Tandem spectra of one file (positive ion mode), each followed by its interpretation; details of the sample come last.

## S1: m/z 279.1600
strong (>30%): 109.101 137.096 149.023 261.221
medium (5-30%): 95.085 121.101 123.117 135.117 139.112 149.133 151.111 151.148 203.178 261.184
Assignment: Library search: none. Ranked ion formulas (unconfirmed): C13H27O4S+ 0.14. By mass alone: 151.148 C11H19+, 149.133 C11H17+, 139.112 C9H15O+, 135.117 C10H15+, 123.117 C9H15+, 121.101 C9H13+, 109.101 C8H13+, 95.085 C7H11+. Retention 10.4 min.

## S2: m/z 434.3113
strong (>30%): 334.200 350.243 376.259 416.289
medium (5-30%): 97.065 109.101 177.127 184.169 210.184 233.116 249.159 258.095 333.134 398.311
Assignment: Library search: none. Formula: undetermined. By mass alone: 109.101 C8H13+, 97.065 C6H9O+. Retention 10.1 min.

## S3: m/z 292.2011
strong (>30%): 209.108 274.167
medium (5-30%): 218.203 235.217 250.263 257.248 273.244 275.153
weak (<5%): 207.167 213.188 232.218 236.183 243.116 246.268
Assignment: Ion formula C16H26N3O2+; adduct and structure open. A better scan would help confirm this. Some main peaks are unassigned, so the spectrum may be mixed. Retention 8.1 min.

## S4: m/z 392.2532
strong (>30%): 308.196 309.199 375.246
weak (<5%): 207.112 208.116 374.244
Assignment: Tentative composition C21H34N3O4+. A better scan would help confirm this. Some main peaks are unassigned, so the spectrum may be mixed. Retention 11.1 min.

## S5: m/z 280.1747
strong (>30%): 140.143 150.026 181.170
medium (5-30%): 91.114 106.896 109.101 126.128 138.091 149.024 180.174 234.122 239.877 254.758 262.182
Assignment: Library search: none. Formula: undetermined. By mass alone: 140.143 C9H18N+, 126.128 C8H16N+. Retention 10.3 min.

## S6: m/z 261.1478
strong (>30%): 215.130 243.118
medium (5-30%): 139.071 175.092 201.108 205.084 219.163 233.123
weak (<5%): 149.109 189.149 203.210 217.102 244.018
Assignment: Ion formula C16H21O3+; adduct and structure open. A better scan would help confirm this. Some main peaks are unassigned, so the spectrum may be mixed. Retention 10.5 min.

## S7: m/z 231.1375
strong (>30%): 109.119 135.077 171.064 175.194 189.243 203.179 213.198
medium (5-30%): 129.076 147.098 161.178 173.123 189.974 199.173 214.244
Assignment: Ion formula C15H19O2+; adduct and structure open. A better scan would help confirm this. Some main peaks are unassigned, so the spectrum may be mixed. Retention 9.9 min.

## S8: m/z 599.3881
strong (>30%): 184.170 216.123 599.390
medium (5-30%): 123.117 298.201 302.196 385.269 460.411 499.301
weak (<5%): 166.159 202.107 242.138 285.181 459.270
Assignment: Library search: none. Ranked ion formulas (unconfirmed): C31H55N2O9+ 0.42. By mass alone: 166.159 C11H20N+, 123.117 C9H15+. Retention 10.4 min.

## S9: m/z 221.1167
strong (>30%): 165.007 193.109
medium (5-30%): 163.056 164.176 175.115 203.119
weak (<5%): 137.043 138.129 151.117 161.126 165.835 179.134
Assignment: Ion formula C13H17O3+; adduct and structure open. A better scan would help confirm this. Some main peaks are unassigned, so the spectrum may be mixed. Retention 11.4 min.

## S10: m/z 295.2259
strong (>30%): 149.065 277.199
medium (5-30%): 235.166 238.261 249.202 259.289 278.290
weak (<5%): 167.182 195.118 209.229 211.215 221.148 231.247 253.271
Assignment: Ion formula C18H31O3+; adduct and structure open. A better scan would help confirm this. Some main peaks are unassigned, so the spectrum may be mixed. Retention 10.6 min.

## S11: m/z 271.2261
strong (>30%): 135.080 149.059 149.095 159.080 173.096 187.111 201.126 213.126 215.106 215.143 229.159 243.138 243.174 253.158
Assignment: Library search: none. Formula: undetermined. Retention 10.5 min.

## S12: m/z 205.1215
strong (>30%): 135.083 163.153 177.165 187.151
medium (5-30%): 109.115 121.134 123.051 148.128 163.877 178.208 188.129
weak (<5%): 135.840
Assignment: Ion formula C13H17O2+; adduct and structure open. A better scan would help confirm this. Some main peaks are unassigned, so the spectrum may be mixed. Retention 10.0 min.

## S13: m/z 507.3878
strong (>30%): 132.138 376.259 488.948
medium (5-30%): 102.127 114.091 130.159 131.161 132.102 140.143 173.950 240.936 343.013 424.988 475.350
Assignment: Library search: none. Formula: undetermined. By mass alone: 140.143 C9H18N+, 132.138 C7H18NO+, 132.102 C6H14NO2+, 130.159 C8H20N+, 102.127 C6H16N+. Retention 8.8 min.

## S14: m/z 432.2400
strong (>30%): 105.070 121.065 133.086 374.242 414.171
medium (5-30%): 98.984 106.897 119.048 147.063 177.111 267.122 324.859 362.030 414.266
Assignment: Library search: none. Formula: undetermined. By mass alone: 133.086 C6H13O3+, 121.065 C8H9O+, 105.070 C8H9+. Commonly read as 133.086 (polyethylene glycol unit), though other structures fit. Retention 9.3 min.

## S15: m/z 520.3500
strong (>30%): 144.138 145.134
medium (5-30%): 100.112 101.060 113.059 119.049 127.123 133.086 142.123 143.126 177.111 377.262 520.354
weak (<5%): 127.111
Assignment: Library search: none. Formula: undetermined. By mass alone: 145.134 C7H17N2O+, 142.123 C8H16NO+, 133.086 C6H13O3+, 127.123 C7H15N2+, 101.060 C5H9O2+, 100.112 C6H14N+. Commonly read as 133.086 (polyethylene glycol unit), though other structures fit. Retention 8.9 min.

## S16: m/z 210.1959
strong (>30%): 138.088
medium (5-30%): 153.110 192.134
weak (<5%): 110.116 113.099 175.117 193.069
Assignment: Ion formula C12H24N3+; adduct and structure open. A better scan would help confirm this. Some main peaks are unassigned, so the spectrum may be mixed. Retention 10.1 min.

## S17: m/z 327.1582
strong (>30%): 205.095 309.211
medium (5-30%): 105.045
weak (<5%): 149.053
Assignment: Ion formula C20H23O4+; adduct and structure open. A better scan would help confirm this. Some main peaks are unassigned, so the spectrum may be mixed. Retention 11.2 min.

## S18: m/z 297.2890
strong (>30%): 99.092 [C5H11N2+] 140.143 [C9H18N+] 297.289 [C18H37N2O+ (precursor)]
medium (5-30%): 123.117 [C9H15+] 155.154 [C9H19N2+]
weak (<5%): 98.096 [C6H12N+] 112.076 158.154 169.133 [C9H17N2O+] 175.075 183.149 [C10H19N2O+] 224.200 [C14H26NO+ loss of C4H11N] 269.153
Assignment: Likely formula C18H36N2O ([M+H]+, ion C18H37N2O+). Retention 9.9 min.
Possible structures for C18H36N2O [M+H]+ (probability): N-(2,2,6,6-tetramethylpiperidin-4-yl)nonanamide, CCCCCCCCC(=O)NC1CC(C)(C)NC(C)(C)C1, p=0.16; CC1(C)CC(OC2CC(C)(C)NC(C)(C)C2)CC(C)(C)N1, p=0.14; CC1(C)CCCC(C)(C)N1N1C(C)(C)CC(O)CC1(C)C, p=0.10; something else, p=0.60

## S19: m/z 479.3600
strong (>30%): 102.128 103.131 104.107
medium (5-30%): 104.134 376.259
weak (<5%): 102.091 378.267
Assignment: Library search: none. Formula: undetermined. By mass alone: 104.107 C5H14NO+, 102.128 C6H16N+. Commonly read as 104.107 (choline), though other structures fit. Retention 8.4 min.

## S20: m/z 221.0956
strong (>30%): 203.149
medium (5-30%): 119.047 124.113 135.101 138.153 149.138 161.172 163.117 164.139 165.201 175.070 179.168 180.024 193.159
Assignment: Ion formula C16H13O+; adduct and structure open. A better scan would help confirm this. Some main peaks are unassigned, so the spectrum may be mixed. Retention 10.4 min.

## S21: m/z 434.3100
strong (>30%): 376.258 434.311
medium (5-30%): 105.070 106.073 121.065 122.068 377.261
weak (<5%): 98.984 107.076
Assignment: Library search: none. Formula: undetermined. By mass alone: 121.065 C8H9O+, 105.070 C8H9+. Retention 8.0 min.

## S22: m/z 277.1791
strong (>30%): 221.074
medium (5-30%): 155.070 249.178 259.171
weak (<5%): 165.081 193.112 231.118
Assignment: Ion formula C17H25O3+; adduct and structure open. A better scan would help confirm this. Some main peaks are unassigned, so the spectrum may be mixed. Retention 11.0 min.

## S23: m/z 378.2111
strong (>30%): 97.065 [C6H9O+] 99.044 [C5H7O2+] 277.190 294.137 360.263
medium (5-30%): 101.060 [C5H9O2+] 113.059 [C6H9O2+] 115.075 [C6H11O2+] 123.080 [C8H11O+] 131.070 [C6H11O3+] 141.091 [C8H13O2+] 142.099 248.127 [C14H18NO3+] 332.182
Assignment: Tentative composition C17H32NO8+. This spectrum alone may not be enough to confirm it. Retention 7.6 min.

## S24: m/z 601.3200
strong (>30%): 102.091 111.044 [C6H7O2+] 129.054 [C6H9O3+] 183.101 [C10H15O3+] 201.112 [C10H17O4+]
medium (5-30%): 101.060 [C5H9O2+] 123.117 [C9H15+] 147.065 [C6H11O4+] 216.123 255.159 [C14H23O4+] 298.201 299.204 385.269 386.272
Assignment: Likely (AA-BD)3 cyclic, O=C1CCCCC(=O)OCCCCOC(=O)CCCCC(=O)OCCCCOC(=O)CCCCC(=O)OCCCCO1 or a close isomer (C30H48O12, [M+H]+). Retention 9.7 min.
Possible structures for C30H48O12 [M+H]+ (probability): (AA-BD)3 cyclic, O=C1CCCCC(=O)OCCCCOC(=O)CCCCC(=O)OCCCCOC(=O)CCCCC(=O)OCCCCO1, p=0.35; something else, p=0.65

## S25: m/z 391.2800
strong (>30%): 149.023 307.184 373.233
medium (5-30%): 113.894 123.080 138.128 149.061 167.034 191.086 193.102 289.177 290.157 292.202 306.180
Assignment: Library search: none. Formula: undetermined. By mass alone: 138.128 C9H16N+. Retention 10.6 min.

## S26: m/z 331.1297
strong (>30%): 175.015 [C6H8O4P+] 331.130 [C15H24O6P+ (precursor)]
medium (5-30%): 101.060 [C5H9O2+] 227.046 [C10H12O4P+] 231.078 [C10H16O4P+] 275.067 [C11H16O6P+ loss of C4H8]
weak (<5%): 149.059 [C9H9O2+] 181.026
Assignment: Tentative composition C15H24O6P+. Retention 10.3 min.
Possible structures for C15H23O6P [M+H]+ (probability): CCCCOP(=O)(OCC1(CO)COC1)Oc1ccccc1 (in silico), p=0.15; something else, p=0.85

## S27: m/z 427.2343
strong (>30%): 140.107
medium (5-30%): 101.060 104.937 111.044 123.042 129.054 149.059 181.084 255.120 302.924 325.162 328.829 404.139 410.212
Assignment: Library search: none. Ranked ion formulas (unconfirmed): C20H35N4O4S+ 0.15. By mass alone: 101.060 C5H9O2+. Retention 11.3 min.

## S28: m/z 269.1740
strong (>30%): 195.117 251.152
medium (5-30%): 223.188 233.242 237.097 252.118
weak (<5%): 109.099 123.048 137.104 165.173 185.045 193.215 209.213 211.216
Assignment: Ion formula C15H25O4+; adduct and structure open. A better scan would help confirm this. Some main peaks are unassigned, so the spectrum may be mixed. Retention 9.9 min.

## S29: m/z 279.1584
strong (>30%): 149.023 [C8H5O3+] 149.060 [C9H9O2+] 261.184 279.155 [C16H23O4+ (precursor)]
medium (5-30%): 95.085 [C7H11+] 107.085 [C8H11+] 109.101 [C8H13+] 121.101 [C9H13+] 123.080 [C8H11O+] 123.116 [C9H15+] 135.116 [C10H15+] 137.096 [C9H13O+] 219.137 [C14H19O2+ loss of C2H4O2] 261.221
Assignment: Likely formula C16H22O4 ([M+H]+, ion C16H23O4+). Class: Benzene and substituted derivatives. Retention 9.2 min.
Possible structures for C16H22O4 [M+H]+ (probability): Dibutyl phthalate, CCCCOC(=O)c1ccccc1C(=O)OCCCC, p=0.15; something else, p=0.85

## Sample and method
Species: Homo sapiens
Acquired on: LTQ Orbitrap Velos
Study design: Primary human airway epithelial cells were infected with icMERS-CoV or mock-infected and collected over a time course (0 to 48 h) for lipidomics. The design allows comparison of infected versus mock cells at matched time points.
Extract: MPLEx chloroform/methanol, organic phase
Method: lipidomics, positive mode, LTQ Orbitrap Velos, HSS T3 column
Treatment: mock infection
Time: 48 h
Material: primary human airway epithelial cells
Title: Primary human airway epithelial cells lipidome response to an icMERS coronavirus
